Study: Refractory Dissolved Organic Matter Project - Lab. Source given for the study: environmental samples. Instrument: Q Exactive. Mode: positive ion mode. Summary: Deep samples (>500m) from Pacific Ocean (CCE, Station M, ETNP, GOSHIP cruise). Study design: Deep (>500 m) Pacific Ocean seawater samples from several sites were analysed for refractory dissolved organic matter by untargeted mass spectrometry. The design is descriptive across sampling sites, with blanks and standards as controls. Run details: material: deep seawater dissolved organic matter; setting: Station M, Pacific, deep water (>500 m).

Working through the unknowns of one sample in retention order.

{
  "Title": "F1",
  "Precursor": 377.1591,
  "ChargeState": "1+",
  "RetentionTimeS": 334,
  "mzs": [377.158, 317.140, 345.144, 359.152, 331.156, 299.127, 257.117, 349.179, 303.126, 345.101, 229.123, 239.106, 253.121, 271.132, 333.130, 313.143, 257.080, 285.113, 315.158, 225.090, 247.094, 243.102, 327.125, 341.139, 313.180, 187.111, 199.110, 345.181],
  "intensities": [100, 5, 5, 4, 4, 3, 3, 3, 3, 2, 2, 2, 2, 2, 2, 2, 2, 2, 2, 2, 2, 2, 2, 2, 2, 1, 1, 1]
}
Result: C20H25O7+; most likely C20H24O7 as [M+H]+. No structure assigned.

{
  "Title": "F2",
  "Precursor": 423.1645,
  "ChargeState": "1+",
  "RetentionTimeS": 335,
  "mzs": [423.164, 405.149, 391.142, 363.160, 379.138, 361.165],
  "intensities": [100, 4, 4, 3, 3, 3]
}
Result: Tentative composition C21H27O9+. A better scan would help confirm this.

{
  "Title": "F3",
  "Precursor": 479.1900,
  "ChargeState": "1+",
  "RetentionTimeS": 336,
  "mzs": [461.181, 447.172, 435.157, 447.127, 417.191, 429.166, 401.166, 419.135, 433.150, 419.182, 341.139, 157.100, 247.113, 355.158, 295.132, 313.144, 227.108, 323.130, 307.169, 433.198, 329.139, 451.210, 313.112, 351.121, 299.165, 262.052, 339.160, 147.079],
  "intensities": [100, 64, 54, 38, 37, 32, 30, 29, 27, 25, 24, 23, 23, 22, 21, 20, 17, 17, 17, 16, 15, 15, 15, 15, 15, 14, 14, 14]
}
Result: The ion is C24H31O10+. A better scan would help confirm this.

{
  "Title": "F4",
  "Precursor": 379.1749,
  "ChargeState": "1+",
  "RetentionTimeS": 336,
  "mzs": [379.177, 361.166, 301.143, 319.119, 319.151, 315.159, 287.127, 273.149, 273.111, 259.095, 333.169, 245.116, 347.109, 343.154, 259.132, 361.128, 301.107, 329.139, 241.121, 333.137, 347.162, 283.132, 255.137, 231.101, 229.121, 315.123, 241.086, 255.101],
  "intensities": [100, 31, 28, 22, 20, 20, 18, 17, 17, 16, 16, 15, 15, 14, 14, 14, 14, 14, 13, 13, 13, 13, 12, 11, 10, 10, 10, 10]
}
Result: Mass differences fit CH2O2 to 333.169, CH2O2 + H2O to 315.159. Formula candidates: C21H23N4O3+, score 0.11. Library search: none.

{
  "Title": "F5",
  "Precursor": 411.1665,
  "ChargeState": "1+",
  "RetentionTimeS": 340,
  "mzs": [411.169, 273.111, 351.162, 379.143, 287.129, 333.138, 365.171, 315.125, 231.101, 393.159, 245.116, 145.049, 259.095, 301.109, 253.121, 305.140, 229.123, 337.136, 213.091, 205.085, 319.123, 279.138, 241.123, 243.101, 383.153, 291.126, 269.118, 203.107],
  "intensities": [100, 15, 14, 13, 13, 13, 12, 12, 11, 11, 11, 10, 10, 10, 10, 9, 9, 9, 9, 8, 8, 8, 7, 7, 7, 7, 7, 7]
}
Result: Likely metal adduct ion.

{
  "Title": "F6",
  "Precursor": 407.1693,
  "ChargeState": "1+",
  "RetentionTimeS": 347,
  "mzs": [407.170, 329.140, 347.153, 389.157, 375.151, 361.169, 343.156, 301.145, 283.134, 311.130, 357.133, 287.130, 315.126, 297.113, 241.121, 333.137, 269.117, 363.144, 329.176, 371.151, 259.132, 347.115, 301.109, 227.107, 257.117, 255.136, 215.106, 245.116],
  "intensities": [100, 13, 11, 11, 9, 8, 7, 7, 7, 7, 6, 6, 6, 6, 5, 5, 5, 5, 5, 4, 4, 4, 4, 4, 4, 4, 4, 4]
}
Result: C21H27O8+; most likely C21H26O8 as [M+H]+. No structure assigned.

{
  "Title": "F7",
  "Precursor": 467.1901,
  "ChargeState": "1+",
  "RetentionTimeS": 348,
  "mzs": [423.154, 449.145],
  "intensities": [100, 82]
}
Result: Tentative composition C23H31O10+. A better scan would help confirm this.

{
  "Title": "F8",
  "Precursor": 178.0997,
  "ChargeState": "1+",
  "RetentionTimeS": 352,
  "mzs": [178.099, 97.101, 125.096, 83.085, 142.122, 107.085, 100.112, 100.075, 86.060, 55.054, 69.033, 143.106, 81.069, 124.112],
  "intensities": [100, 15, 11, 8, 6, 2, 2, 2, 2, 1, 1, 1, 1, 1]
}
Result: [M+H]+ of C8H16ClNO; best candidate, uncertain: 8-chlorooctanamide, NC(=O)CCCCCCCCl. Class: Fatty Acyls.
Candidates for C8H16ClNO [M+H]+, with the chance of each: 64% 8-chlorooctanamide, NC(=O)CCCCCCCCl | 36% not listed
Assigned peaks: 55.054 C4H7+ | 69.033 C4H5O+ | 83.085 C6H11+ (loss of C2H6ClNO) | 86.060 C4H8NO+ (loss of C4H9Cl) | 97.101 C7H13+ (loss of CH4ClNO) | 100.075 C5H10NO+ (loss of C3H7Cl) | 100.112 C6H14N+ (loss of C2H3ClO) | 142.122 C8H16NO+ (loss of HCl) | 178.099 C8H17ClNO+ precursor

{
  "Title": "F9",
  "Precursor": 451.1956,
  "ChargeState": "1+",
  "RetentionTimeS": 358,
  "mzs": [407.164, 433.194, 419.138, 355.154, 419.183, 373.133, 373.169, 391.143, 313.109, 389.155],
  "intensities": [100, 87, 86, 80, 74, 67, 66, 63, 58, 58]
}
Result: Tentative composition C23H31O9+. A better scan would help confirm this.

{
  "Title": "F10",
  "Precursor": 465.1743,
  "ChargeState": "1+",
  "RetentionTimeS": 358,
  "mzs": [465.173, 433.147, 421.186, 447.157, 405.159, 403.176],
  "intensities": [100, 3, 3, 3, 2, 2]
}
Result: Tentative composition C23H29O10+.

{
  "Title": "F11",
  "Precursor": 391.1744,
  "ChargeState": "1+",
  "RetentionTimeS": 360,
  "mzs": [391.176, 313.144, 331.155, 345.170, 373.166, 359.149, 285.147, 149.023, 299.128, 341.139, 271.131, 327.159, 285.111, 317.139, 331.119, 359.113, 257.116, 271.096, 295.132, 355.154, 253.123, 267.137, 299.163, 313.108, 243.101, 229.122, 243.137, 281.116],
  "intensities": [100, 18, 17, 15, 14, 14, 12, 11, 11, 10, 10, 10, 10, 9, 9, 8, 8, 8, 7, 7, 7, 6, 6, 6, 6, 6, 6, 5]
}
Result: C21H27O7+; most likely C21H26O7 as [M+H]+. No structure assigned.
Assigned peaks: 149.023 C8H5O3+ | 243.101 C15H15O3+ | 243.137 C16H19O2+ | 257.116 C16H17O3+ | 267.137 C18H19O2+ | 271.096 C16H15O4+ | 271.131 C17H19O3+ | 281.116 C18H17O3+ | 285.111 C17H17O4+ | 285.147 C18H21O3+ | 295.132 C19H19O3+ (loss of C2H8O4) | 299.128 C18H19O4+ (loss of C3H8O3) | 299.163 C19H23O3+ (loss of C2H4O4) | 355.154 C21H23O5+ (loss of 2 H2O) | 359.149 C20H23O6+ (loss of CH4O) | 391.176 C21H27O7+ precursor

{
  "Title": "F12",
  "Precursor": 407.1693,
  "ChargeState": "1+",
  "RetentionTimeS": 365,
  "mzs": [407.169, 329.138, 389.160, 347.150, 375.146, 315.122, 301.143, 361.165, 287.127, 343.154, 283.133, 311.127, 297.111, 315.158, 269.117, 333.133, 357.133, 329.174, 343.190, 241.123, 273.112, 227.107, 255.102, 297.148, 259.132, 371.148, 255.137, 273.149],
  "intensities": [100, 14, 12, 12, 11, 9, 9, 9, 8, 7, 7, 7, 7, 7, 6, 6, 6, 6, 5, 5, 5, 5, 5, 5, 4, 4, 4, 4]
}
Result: C21H27O8+; most likely C21H26O8 as [M+H]+. No structure assigned.
Assigned peaks: 255.102 C16H15O3+ | 255.137 C17H19O2+ | 259.132 C16H19O3+ | 273.112 C16H17O4+ | 283.133 C18H19O3+ | 287.127 C17H19O4+ | 297.111 C18H17O4+ | 297.148 C19H21O3+ | 301.143 C18H21O4+ | 311.127 C19H19O4+ (loss of C2H8O4) | 315.122 C18H19O5+ (loss of C3H8O3) | 315.158 C19H23O4+ (loss of C2H4O4) | 329.138 C19H21O5+ (loss of C2H6O3) | 329.174 C20H25O4+ (loss of CH2O4) | 333.133 C18H21O6+ (loss of C3H6O2) | 343.154 C20H23O5+ (loss of CH2O2 + H2O) | 357.133 C20H21O6+ (loss of CH6O2) | 371.148 C21H23O6+ (loss of 2 H2O) | 407.169 C21H27O8+ precursor

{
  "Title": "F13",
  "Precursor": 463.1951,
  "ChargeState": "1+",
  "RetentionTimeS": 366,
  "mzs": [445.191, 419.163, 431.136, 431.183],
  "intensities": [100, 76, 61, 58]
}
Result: The ion is C24H31O9+. A better scan would help confirm this.

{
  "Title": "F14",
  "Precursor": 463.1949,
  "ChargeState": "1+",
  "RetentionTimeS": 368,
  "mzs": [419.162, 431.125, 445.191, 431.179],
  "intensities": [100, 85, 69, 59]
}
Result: The ion is C24H31O9+. A better scan would help confirm this.

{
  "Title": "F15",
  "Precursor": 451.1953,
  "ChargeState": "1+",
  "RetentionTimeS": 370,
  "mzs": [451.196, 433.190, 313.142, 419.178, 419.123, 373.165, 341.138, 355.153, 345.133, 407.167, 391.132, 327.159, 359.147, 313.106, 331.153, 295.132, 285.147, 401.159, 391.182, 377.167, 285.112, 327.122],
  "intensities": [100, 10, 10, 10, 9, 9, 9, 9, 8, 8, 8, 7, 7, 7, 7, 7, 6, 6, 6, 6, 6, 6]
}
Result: C23H31O9+; most likely C23H30O9 as [M+H]+. No structure assigned.
Assigned peaks: 285.112 C17H17O4+ | 285.147 C18H21O3+ | 313.142 C19H21O4+ | 327.159 C20H23O4+ | 331.153 C19H23O5+ | 341.138 C20H21O5+ | 345.133 C19H21O6+ | 355.153 C21H23O5+ (loss of C2H8O4) | 359.147 C20H23O6+ (loss of C3H8O3) | 401.159 C22H25O7+ (loss of CH6O2) | 407.167 C21H27O8+ (loss of C2H4O) | 451.196 C23H31O9+ precursor

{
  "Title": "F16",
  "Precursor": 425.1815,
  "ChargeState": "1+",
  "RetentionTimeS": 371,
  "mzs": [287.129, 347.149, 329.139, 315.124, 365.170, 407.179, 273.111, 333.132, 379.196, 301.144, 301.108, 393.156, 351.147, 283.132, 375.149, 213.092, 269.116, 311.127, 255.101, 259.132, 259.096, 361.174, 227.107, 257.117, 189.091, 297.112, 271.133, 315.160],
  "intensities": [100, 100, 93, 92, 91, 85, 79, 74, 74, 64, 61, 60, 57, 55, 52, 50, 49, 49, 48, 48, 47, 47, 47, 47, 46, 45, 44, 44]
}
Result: Tentative composition C21H29O9+. Another ion of the same compound would help confirm this.

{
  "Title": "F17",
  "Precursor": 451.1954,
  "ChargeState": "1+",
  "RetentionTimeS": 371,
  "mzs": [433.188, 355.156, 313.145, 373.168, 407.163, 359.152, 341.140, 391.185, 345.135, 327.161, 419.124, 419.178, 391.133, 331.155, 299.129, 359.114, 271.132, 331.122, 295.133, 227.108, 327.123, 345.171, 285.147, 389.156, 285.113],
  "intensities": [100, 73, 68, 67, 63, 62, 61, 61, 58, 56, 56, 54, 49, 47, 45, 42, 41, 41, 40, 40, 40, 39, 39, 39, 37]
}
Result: Tentative composition C23H31O9+. A better scan would help confirm this.

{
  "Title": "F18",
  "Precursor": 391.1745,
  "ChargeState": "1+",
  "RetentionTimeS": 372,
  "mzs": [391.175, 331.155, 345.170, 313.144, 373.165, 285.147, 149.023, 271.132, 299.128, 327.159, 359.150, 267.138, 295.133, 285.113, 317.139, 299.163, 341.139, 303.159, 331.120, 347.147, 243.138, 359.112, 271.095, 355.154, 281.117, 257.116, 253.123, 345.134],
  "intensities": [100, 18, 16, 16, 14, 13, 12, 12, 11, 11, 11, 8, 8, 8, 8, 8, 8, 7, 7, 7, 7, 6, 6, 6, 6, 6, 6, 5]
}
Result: C21H27O7+; most likely C21H26O7 as [M+H]+. No structure assigned.

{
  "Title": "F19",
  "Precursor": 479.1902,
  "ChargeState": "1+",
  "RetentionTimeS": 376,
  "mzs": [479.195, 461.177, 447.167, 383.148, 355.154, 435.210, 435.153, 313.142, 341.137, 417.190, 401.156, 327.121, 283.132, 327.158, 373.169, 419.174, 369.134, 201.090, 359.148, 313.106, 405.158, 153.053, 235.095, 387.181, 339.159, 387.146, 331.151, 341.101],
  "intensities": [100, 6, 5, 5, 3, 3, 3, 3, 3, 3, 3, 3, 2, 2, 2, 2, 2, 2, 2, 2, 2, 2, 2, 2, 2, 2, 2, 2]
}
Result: Mass differences fit H2O to 461.177. Formula: undetermined. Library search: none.
